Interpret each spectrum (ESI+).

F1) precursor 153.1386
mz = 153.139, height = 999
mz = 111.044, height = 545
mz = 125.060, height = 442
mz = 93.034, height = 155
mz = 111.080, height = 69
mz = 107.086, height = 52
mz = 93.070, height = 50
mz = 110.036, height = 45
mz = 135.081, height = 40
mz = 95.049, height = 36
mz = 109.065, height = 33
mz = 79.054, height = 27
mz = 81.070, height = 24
Ion formula probably C9H17N2+. The call may need more than this one scan. Elutes at 2.6 min.

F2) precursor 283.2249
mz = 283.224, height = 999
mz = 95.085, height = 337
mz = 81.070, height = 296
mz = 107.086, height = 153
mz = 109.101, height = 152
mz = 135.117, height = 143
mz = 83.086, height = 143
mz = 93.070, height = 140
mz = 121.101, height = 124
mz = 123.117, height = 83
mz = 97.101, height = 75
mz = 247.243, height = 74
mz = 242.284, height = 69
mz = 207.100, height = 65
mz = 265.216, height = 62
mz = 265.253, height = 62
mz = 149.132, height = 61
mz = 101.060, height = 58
Fragments with one fitting formula: 149.132 C11H17+, 135.117 C10H15+, 121.101 C9H13+, 109.101 C8H13+, 107.086 C8H11+, 101.060 C5H9O2+, 95.085 C7H11+, 93.070 C7H9+, 83.086 C6H11+, 81.070 C6H9+. Tentative formulas, best first: C15H32NaO3+ (76% of fragment height). Elutes at 6.3 min.

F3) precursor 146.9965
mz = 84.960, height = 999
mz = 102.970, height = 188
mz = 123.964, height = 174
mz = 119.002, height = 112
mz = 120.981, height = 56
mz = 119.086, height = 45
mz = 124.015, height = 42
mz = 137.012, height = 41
Reads as calcium adduct ion (CaC3H7O4+). Estimated probability 0.91. Elutes at 0.3 min.

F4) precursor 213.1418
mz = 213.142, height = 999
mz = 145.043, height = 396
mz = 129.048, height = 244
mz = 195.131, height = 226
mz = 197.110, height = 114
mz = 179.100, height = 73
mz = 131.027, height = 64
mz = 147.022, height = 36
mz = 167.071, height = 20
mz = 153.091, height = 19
Precursor loses H2O to 195.131. Elutes at 2.7 min.

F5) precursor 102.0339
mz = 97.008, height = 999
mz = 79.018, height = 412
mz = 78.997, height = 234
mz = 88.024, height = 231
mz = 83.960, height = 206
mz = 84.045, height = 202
Unknown. Elutes at 1.9 min.

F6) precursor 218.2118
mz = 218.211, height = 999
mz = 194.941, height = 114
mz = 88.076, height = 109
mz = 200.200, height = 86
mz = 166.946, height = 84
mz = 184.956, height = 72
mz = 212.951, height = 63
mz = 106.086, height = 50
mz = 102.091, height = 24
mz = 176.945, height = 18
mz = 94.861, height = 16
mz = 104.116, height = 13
Composition C12H28NO2+; not identified further. Elutes at 3.0 min.

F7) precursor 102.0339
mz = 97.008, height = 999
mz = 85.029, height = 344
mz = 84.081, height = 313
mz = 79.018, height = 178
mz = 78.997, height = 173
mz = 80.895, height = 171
Unassigned. Elutes at 1.4 min.

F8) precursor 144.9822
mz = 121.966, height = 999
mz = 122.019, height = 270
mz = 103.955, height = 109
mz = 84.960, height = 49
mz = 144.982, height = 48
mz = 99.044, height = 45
Reads as inorganic or metal-containing ion. Estimated probability 0.80. Elutes at 2.2 min.

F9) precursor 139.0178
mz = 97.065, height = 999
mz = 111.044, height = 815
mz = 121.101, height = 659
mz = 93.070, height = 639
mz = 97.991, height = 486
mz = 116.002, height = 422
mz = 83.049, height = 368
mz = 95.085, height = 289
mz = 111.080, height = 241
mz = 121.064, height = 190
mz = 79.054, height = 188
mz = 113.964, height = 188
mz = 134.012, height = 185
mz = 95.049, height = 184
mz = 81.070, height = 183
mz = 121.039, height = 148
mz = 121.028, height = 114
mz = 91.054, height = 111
Reads as inorganic or metal-containing ion. A better scan would help confirm this. Estimated probability 0.78. Elutes at 3.7 min.

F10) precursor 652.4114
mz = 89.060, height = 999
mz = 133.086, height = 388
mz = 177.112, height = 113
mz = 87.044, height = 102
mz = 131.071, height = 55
Likely HO-PEG14-OH, OCCOCCOCCOCCOCCOCCOCCOCCOCCOCCOCCOCCOCCOCCO (C28H58O15, [M+NH4]+). Class: Organooxygen compounds. Estimated probability 0.85. Elutes at 3.0 min.
Annotated peaks: m/z 87.044 C4H7O2+; m/z 89.060 C4H9O2+ (*CCOCCO); m/z 131.071 C6H11O3+; m/z 133.086 C6H13O3+ (*CCOCCOCCO); m/z 177.112 C8H17O4+ (*CCOCCOCCOCCO)
Chance of each structure for C28H58O15 [M+NH4]+: HO-PEG14-OH, OCCOCCOCCOCCOCCOCCOCCOCCOCCOCCOCCOCCOCCOCCO (85%); other (15%)

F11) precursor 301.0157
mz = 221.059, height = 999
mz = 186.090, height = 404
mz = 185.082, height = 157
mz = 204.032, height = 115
Precursor loses SO3 to 221.059. Tentative formulas, best first: C10H10ClN4O3S+ (96% of fragment height). Elutes at 0.8 min.

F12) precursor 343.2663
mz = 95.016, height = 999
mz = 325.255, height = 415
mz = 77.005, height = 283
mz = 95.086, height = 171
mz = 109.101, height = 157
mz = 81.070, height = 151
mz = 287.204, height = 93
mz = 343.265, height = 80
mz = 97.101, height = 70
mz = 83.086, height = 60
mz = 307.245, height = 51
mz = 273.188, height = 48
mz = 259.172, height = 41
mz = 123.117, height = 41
Likely formula C20H38O2S ([M+H]+, ion C20H39O2S+). Estimated probability 0.76. Elutes at 5.3 min.
Annotated peaks: m/z 77.005 C2H5OS+; m/z 81.070 C6H9+; m/z 83.086 C6H11+; m/z 95.016 C2H7O2S+; m/z 95.086 C7H11+; m/z 97.101 C7H13+; m/z 109.101 C8H13+; m/z 123.117 C9H15+; m/z 259.172 C14H27O2S+ (C6H12 lost); m/z 273.188 C15H29O2S+ (C5H10 lost); m/z 287.204 C16H31O2S+ (C4H8 lost); m/z 307.245 C20H35S+ (2 H2O lost); m/z 325.255 C20H37OS+ (H2O lost); m/z 343.265 C20H39O2S+ precursor
Chance of each structure for C20H38O2S [M+H]+: CCCCCC=CCC=CCCCCCCCCS(=O)CCO (in silico) (18%); other (82%)

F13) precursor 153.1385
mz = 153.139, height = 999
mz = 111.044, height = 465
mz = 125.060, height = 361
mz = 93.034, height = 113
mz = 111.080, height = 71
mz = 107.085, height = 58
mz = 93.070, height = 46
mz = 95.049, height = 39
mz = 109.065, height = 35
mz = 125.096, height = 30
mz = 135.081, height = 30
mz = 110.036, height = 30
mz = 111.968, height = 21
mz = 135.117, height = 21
Ion formula probably C9H17N2+. The call may need more than this one scan. Elutes at 3.0 min.

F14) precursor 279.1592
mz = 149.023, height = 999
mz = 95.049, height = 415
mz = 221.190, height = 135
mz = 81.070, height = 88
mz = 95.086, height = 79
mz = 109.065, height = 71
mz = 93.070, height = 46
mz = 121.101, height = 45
Likely formula C16H22O4 ([M+H]+, ion C16H23O4+). Estimated probability 1.00. Elutes at 6.3 min.
Annotated peaks: m/z 81.070 C6H9+; m/z 93.070 C7H9+; m/z 95.049 C6H7O+; m/z 95.086 C7H11+; m/z 109.065 C7H9O+; m/z 121.101 C9H13+; m/z 149.023 C8H5O3+
Chance of each structure for C16H22O4 [M+H]+: Dibutyl phthalate, CCCCOC(=O)c1ccccc1C(=O)OCCCC (22%); Diisobutyl phthalate, CC(C)COC(=O)c1ccccc1C(=O)OCC(C)C (10%); MEHP, CCCCC(CC)COC(=O)c1ccccc1C(=O)O (6%); Octyl hydrogen phthalate, CCCCCCCCOC(=O)c1ccccc1C(=O)O (5%); di-sec-butyl phthalate, CCC(C)OC(=O)c1ccccc1C(=O)OC(C)CC (3%); other (54%)

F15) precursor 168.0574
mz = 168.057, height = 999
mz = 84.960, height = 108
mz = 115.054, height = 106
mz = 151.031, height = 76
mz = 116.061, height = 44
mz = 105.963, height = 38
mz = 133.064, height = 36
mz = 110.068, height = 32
Composition C9H11ClN+; not identified further. May be an in-source fragment. Elutes at 3.2 min.

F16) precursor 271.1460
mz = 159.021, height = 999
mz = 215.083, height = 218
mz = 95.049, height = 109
Likely formula C14H23O3P ([M+H]+, ion C14H24O3P+). Estimated probability 0.86. Elutes at 4.4 min.
Annotated peaks: m/z 159.021 C6H8O3P+; m/z 215.083 C10H16O3P+ (C4H8 lost)
Chance of each structure for C14H23O3P [M+H]+: (2,4-ditert-butylphenyl) dihydrogen phosphite, CC(C)(C)c1ccc(OP(O)O)c(C(C)(C)C)c1 (36%); other (64%)

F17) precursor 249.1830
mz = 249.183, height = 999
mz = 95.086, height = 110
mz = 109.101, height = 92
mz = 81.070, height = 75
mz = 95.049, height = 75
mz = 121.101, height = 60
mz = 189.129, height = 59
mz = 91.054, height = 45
Likely formula C14H26O2 ([M+Na]+, ion C14H26NaO2+). This ion alone may not settle the call. Estimated probability 0.81. Elutes at 5.2 min.
Annotated peaks: m/z 81.070 C6H9+; m/z 91.054 C7H7+; m/z 95.049 C6H7O+; m/z 95.086 C7H11+; m/z 109.101 C8H13+; m/z 121.101 C9H13+; m/z 249.183 C14H26NaO2+ precursor

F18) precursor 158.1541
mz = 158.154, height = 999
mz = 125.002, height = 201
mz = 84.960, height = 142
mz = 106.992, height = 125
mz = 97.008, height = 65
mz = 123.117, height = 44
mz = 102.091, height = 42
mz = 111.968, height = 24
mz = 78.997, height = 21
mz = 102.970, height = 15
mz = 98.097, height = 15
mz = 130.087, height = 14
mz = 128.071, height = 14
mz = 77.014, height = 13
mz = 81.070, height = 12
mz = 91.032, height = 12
Composition C9H20NO+; not identified further. A better scan would help confirm this. Elutes at 0.3 min.

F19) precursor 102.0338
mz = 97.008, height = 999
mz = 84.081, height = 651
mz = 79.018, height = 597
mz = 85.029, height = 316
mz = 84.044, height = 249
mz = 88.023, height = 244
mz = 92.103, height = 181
No confident match or formula. Elutes at 0.7 min.

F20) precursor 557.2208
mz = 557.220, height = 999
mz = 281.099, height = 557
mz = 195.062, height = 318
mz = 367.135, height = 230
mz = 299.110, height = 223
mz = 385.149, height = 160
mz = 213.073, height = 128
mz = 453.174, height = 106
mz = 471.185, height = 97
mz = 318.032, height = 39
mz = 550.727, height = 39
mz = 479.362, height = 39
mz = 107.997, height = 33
Likely CC(O)CC(=O)OC(C)CC(=O)OC(C)CC(=O)OC(C)CC(=O)OC(C)CC(=O)OC(C)CC(=O)O (C24H38O13, [M+Na]+). Estimated probability 0.79. Elutes at 4.4 min.
Annotated peaks: m/z 195.062 C8H12NaO4+; m/z 213.073 C8H14NaO5+; m/z 281.099 C12H18NaO6+; m/z 299.110 C12H20NaO7+; m/z 367.135 C16H24NaO8+; m/z 385.149 C18H25O9+; m/z 557.220 C24H38NaO13+ precursor
Chance of each structure for C24H38O13 [M+Na]+: CC(O)CC(=O)OC(C)CC(=O)OC(C)CC(=O)OC(C)CC(=O)OC(C)CC(=O)OC(C)CC(=O)O (79%); other (21%)

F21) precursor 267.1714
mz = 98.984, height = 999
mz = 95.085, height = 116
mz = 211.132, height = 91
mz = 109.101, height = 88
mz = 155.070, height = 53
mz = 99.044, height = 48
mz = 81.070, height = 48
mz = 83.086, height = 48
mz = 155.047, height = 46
Likely Tributyl phosphate, CCCCOP(=O)(OCCCC)OCCCC (C12H27O4P, [M+H]+). Class: Organic phosphoric acids and derivatives. Estimated probability 0.87. Elutes at 5.8 min.
Annotated peaks: m/z 81.070 C6H9+; m/z 83.086 C6H11+; m/z 95.085 C7H11+; m/z 98.984 H4O4P+; m/z 109.101 C8H13+; m/z 155.047 C4H12O4P+
Chance of each structure for C12H27O4P [M+H]+: Tributyl phosphate, CCCCOP(=O)(OCCCC)OCCCC (87%); other (13%)

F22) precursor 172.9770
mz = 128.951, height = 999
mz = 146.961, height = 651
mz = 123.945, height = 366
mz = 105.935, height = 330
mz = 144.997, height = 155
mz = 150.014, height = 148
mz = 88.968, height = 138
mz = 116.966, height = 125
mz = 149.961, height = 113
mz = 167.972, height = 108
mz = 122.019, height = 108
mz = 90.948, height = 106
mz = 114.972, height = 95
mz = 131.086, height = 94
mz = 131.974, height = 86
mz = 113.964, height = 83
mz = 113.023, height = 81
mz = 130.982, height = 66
Reads as inorganic or metal-containing ion. Estimated probability 0.80. Elutes at 0.4 min.

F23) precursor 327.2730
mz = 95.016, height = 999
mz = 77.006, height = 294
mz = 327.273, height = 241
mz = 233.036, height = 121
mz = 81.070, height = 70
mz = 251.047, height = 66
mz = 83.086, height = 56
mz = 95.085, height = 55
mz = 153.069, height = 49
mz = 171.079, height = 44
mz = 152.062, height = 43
Fragments with one fitting formula: 95.085 C7H11+, 83.086 C6H11+, 81.070 C6H9+. Elutes at 5.9 min.

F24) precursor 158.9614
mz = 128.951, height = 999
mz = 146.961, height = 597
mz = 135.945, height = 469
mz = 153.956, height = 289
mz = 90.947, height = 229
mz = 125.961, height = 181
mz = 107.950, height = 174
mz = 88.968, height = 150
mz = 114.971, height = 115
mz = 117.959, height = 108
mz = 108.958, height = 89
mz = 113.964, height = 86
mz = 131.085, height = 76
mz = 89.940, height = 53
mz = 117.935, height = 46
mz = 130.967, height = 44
Reads as inorganic or metal-containing ion. Estimated probability 0.80. Elutes at 1.7 min.

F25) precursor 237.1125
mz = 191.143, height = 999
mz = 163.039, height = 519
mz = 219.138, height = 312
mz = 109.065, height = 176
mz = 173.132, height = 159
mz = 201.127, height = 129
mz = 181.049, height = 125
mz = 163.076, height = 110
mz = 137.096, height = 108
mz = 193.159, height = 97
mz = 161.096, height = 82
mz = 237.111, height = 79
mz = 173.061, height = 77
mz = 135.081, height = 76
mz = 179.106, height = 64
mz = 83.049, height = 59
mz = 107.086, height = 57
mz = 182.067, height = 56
Ion formula probably C13H17O4+. Elutes at 4.4 min.

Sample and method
Acquired on: Q Exactive
Run type: blank
Project: Homechem LCMS data
Accession: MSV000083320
